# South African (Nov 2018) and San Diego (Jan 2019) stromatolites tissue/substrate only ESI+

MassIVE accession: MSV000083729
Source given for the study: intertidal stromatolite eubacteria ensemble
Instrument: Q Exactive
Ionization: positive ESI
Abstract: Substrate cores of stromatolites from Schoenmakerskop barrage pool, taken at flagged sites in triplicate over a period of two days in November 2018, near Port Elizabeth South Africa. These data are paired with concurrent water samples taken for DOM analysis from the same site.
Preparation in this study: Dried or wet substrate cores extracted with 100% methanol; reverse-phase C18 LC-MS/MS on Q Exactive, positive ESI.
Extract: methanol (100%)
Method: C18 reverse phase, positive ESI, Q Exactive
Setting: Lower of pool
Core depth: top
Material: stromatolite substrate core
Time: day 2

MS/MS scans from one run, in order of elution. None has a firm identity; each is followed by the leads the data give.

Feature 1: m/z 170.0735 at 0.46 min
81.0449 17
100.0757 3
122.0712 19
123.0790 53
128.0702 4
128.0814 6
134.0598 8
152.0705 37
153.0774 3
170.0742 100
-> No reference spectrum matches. Formula: undetermined. Precursor loses CH4S to 122.0712. Small ions: 122.0712 C6H8N3+, 81.0449 C4H5N2+.

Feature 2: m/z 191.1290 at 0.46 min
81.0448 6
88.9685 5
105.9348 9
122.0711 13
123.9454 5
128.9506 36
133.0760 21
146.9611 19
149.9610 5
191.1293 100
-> Best ion formula, uncertain: C10H15N4+.

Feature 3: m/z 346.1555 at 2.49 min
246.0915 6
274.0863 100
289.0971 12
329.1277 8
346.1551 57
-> Ion C21H20N3O2+, likely [M+H]+ of C21H19N3O2; structure open.
Peak assignments: m/z 246.0915 C17H12NO+; m/z 274.0863 C18H12NO2+ loss of C3H8N2; m/z 289.0971 C18H13N2O2+ loss of C3H7N; m/z 329.1277 C21H17N2O2+ loss of NH3; m/z 346.1551 C21H20N3O2+ precursor

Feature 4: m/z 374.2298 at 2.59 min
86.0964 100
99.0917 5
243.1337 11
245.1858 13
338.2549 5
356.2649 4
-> Tentatively CC(C)CC(NC(=O)C(CC(C)C)NC(=O)CCC(N)C(=O)O)C(=O)O or a related isomer (C17H31N3O6, [M+H]+). Likely class: Carboxylic acids and derivatives.
Peak assignments: m/z 86.0964 C5H12N+; m/z 99.0917 C5H11N2+; m/z 243.1337 C11H19N2O4+; m/z 245.1858 C12H25N2O3+
Possible structures for C17H31N3O6 [M+H]+ (probability): CC(C)CC(NC(=O)C(CC(C)C)NC(=O)CCC(N)C(=O)O)C(=O)O (0.41); CCCCC(NC(=O)C(CC(C)C)NC(=O)CCC(N)C(=O)O)C(=O)O (0.04); not listed (0.55)

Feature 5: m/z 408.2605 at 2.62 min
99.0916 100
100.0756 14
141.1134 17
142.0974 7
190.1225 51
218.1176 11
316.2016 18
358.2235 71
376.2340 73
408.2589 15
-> Best ion formula, uncertain: C20H34N5O4+.
Peak assignments: m/z 99.0916 C5H11N2+; m/z 100.0756 C5H10NO+; m/z 141.1134 C6H13N4+; m/z 142.0974 C6H12N3O+; m/z 190.1225 C12H16NO+; m/z 218.1176 C13H16NO2+; m/z 316.2016 C18H26N3O2+ loss of C2H8N2O2; m/z 358.2235 C19H28N5O2+ loss of CH6O2; m/z 376.2340 C19H30N5O3+ loss of CH4O; m/z 408.2589 C20H34N5O4+ precursor

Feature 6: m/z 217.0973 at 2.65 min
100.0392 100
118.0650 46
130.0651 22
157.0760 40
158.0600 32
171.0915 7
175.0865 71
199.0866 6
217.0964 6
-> Likely N-Acetyl-beta-oxotryptamine, CC(=O)NCC(=O)c1c[nH]c2ccccc12 (C12H12N2O2, [M+H]+). Likely class: Indoles and derivatives.
Peak assignments: m/z 100.0392 C4H6NO2+ (*C(=O)CNC(C)=O); m/z 118.0650 C8H8N+ (*c1c[nH]c2ccccc12); m/z 130.0651 C9H8N+ indolylmethyl (quinolinium); m/z 157.0760 C10H9N2+ loss of C2H4O2; m/z 158.0600 C10H8NO+ (*CC(=O)c1c[nH]c2ccccc12); m/z 171.0915 C11H11N2+ loss of CH2O2; m/z 175.0865 C10H11N2O+ loss of C2H2O; m/z 199.0866 C12H11N2O+ loss of H2O; m/z 217.0964 C12H13N2O2+ precursor
Possible structures for C12H12N2O2 [M+H]+ (probability): N-Acetyl-beta-oxotryptamine, CC(=O)NCC(=O)c1c[nH]c2ccccc12 (0.71); N-[(1S)-1-(1H-indol-3-yl)-2-oxoethyl]acetamide, CC(=O)NC(C=O)c1c[nH]c2ccccc12 (0.04); not listed (0.25)

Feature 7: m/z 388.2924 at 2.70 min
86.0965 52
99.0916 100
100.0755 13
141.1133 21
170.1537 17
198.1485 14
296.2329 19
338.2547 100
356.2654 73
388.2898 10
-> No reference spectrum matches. Tentative formulas, best first: C18H38N5O4+ 0.10. Precursor loses CH4O to 356.2654. Small ions: 170.1537 C10H20NO+, 141.1133 C6H13N4+, 100.0755 C5H10NO+, 99.0916 C5H11N2+, 86.0965 C5H12N+.

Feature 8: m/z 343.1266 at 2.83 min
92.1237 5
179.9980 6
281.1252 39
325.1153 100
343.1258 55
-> Ion C16H20N2NaO5+, likely [M+Na]+ of C16H20N2O5; structure open. This ion alone may not settle the call.
Peak assignments: m/z 281.1252 C15H18N2NaO2+ loss of CH2O3; m/z 325.1153 C16H18N2NaO4+ loss of H2O; m/z 343.1258 C16H20N2NaO5+ precursor

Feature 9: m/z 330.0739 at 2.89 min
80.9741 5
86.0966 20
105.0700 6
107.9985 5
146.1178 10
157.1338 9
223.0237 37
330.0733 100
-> Best ion formula, uncertain: C18H13NNaO4+.

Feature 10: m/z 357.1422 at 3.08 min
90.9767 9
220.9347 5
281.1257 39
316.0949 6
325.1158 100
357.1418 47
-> Best ion formula, uncertain: C17H22N2NaO5+.
Peak assignments: m/z 281.1257 C15H18N2NaO2+ loss of C2H4O3; m/z 325.1158 C16H18N2NaO4+ loss of CH4O; m/z 357.1418 C17H22N2NaO5+ precursor

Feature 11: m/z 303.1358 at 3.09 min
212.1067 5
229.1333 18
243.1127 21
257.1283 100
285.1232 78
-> Best ion formula, uncertain: C16H24KO3+. This ion alone may not settle the call.

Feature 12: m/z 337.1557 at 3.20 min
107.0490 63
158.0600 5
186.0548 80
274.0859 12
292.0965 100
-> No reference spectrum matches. Tentative formulas, best first: C20H21N2O3+ 0.21. Small ions: 107.0490 C7H7O+.

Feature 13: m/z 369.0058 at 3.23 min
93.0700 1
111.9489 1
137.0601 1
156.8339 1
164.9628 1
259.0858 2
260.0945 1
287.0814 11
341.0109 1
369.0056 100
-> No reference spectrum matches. Formula: undetermined. Small ions: 137.0601 C8H9O2+, 93.0700 C7H9+.

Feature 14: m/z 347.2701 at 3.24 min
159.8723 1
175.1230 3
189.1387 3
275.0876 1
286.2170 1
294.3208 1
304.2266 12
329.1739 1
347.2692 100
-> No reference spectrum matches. Tentative formulas, best first: C21H35N2O2+ 0.30.

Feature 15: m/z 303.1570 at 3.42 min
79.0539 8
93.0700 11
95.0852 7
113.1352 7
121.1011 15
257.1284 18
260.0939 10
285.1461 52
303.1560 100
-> Best ion formula, uncertain: C16H24NaO4+.
Peak assignments: m/z 79.0539 C6H7+; m/z 93.0700 C7H9+; m/z 95.0852 C7H11+; m/z 121.1011 C9H13+; m/z 285.1461 C16H22NaO3+ loss of H2O; m/z 303.1560 C16H24NaO4+ precursor

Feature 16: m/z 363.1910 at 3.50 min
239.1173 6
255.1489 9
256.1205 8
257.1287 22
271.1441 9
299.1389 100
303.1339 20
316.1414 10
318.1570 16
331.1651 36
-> Best ion formula, uncertain: C19H27N2O5+.
Peak assignments: m/z 255.1489 C16H19N2O+; m/z 257.1287 C15H17N2O2+; m/z 271.1441 C16H19N2O2+ loss of C3H8O3; m/z 299.1389 C17H19N2O3+ loss of C2H8O2; m/z 303.1339 C16H19N2O4+ loss of C3H8O; m/z 318.1570 C17H22N2O4+•; m/z 331.1651 C18H23N2O4+ loss of CH4O

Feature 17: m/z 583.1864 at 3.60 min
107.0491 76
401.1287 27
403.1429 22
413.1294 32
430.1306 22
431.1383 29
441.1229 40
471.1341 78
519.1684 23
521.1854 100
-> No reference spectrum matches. Tentative formulas, best first: C36H27N2O6+ 0.56. The first would be C36H26N2O6 as [M+H]+. Under C36H27N2O6+: fragment formulas: 521.1854 C35H25N2O3+, 519.1684 C35H23N2O3+, 471.1341 C30H19N2O4+, 441.1229 C29H17N2O3+, 431.1383 C28H19N2O3+, 413.1294 C28H17N2O2+, 403.1429 C27H19N2O2+, 401.1287 C27H17N2O2+, 107.0491 C7H7O+.

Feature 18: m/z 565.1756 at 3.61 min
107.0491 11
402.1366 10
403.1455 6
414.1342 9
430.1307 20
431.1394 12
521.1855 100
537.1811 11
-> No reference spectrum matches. Formula: undetermined. Precursor loses CO to 537.1811, CO2 to 521.1855. Small ions: 107.0491 C7H7O+.

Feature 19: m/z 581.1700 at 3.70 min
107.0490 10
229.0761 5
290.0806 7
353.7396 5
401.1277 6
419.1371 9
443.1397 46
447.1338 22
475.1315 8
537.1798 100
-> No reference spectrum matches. Formula: undetermined. Precursor loses CO2 to 537.1798. Small ions: 107.0490 C7H7O+.

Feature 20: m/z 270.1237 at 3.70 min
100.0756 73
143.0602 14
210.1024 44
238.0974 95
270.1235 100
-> Ion C15H16N3O2+, likely [M+H]+ of C15H15N3O2; structure open.
Peak assignments: m/z 100.0756 C5H10NO+; m/z 143.0602 C9H7N2+; m/z 210.1024 C13H12N3+ loss of C2H4O2; m/z 238.0974 C14H12N3O+ loss of CH4O; m/z 270.1235 C15H16N3O2+ precursor

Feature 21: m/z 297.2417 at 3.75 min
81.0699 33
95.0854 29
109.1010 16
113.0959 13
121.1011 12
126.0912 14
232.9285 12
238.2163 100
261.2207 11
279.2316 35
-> Composition C18H33O3+; not identified further.
Peak assignments: m/z 81.0699 C6H9+; m/z 95.0854 C7H11+; m/z 109.1010 C8H13+; m/z 113.0959 C7H13O+; m/z 121.1011 C9H13+; m/z 261.2207 C18H29O+ loss of 2 H2O; m/z 279.2316 C18H31O2+ loss of H2O

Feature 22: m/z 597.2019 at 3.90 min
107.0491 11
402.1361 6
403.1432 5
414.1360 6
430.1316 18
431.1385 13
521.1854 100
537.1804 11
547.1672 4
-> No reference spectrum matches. Formula: undetermined. Precursor loses C2H4O2 to 537.1804. Small ions: 107.0491 C7H7O+.

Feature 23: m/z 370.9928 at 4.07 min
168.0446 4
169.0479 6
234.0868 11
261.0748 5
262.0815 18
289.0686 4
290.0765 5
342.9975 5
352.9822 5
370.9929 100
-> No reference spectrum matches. Formula: undetermined. Precursor loses H2O to 352.9822, CO to 342.9975.

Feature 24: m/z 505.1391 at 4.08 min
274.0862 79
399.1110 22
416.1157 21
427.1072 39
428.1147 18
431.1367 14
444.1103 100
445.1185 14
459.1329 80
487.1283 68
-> Ion C30H21N2O6+, likely [M+H]+ of C30H20N2O6; structure open.
Peak assignments: m/z 274.0862 C18H12NO2+; m/z 399.1110 C24H17NO5+•; m/z 416.1157 C27H16N2O3+•; m/z 427.1072 C28H15N2O3+ loss of C2H6O3; m/z 428.1147 C28H16N2O3+•; m/z 444.1103 C28H16N2O4+•; m/z 445.1185 C28H17N2O4+ loss of C2H4O2; m/z 459.1329 C29H19N2O4+ loss of CH2O2; m/z 487.1283 C30H19N2O5+ loss of H2O

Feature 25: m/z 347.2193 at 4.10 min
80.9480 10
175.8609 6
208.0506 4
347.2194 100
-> Best ion formula, uncertain: C19H32NaO4+. This ion alone may not settle the call.

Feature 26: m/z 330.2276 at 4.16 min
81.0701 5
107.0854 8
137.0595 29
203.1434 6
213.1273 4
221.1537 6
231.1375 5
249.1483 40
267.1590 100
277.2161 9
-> Ion C17H32NO5+, likely [M+NH4]+ of C17H28O5; structure open.
Peak assignments: m/z 81.0701 C6H9+; m/z 107.0854 C8H11+; m/z 137.0595 C8H9O2+; m/z 203.1434 C14H19O+; m/z 213.1273 C15H17O+; m/z 221.1537 C14H21O2+; m/z 231.1375 C15H19O2+ loss of C2H13NO3; m/z 249.1483 C15H21O3+ loss of C2H11NO2; m/z 267.1590 C15H23O4+ loss of C2H9NO

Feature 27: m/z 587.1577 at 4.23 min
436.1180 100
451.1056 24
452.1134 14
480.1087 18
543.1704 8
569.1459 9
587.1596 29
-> Ion C36H24N2NaO5+, likely [M+Na]+ of C36H24N2O5; structure open. This ion alone may not settle the call.
Peak assignments: m/z 436.1180 C27H18NO5+; m/z 451.1056 C28H16N2NaO3+; m/z 452.1134 C28H17N2NaO3+•; m/z 569.1459 C36H22N2NaO4+ loss of H2O; m/z 587.1596 C36H24N2NaO5+ precursor

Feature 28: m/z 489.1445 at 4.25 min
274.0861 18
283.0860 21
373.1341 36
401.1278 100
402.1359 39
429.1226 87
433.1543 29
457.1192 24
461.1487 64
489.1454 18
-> Best ion formula, uncertain: C30H21N2O5+.
Peak assignments: m/z 274.0861 C18H12NO2+; m/z 283.0860 C19H11N2O+; m/z 373.1341 C26H17N2O+; m/z 401.1278 C27H17N2O2+ loss of C3H4O3; m/z 402.1359 C27H18N2O2+•; m/z 429.1226 C28H17N2O3+ loss of C2H4O2; m/z 433.1543 C28H21N2O3+ loss of C2O2; m/z 457.1192 C29H17N2O4+ loss of CH4O; m/z 461.1487 C29H21N2O4+ loss of CO; m/z 489.1454 C30H21N2O5+ precursor

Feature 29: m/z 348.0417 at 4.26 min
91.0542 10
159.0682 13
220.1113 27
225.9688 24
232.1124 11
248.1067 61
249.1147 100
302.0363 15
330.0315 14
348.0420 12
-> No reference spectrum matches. Formula: undetermined. Precursor loses H2O to 330.0315, CH2O2 to 302.0363. Small ions: 91.0542 C7H7+.

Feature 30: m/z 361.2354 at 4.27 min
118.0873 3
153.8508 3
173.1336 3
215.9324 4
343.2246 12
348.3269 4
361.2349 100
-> Best ion formula, uncertain: C20H34NaO4+.
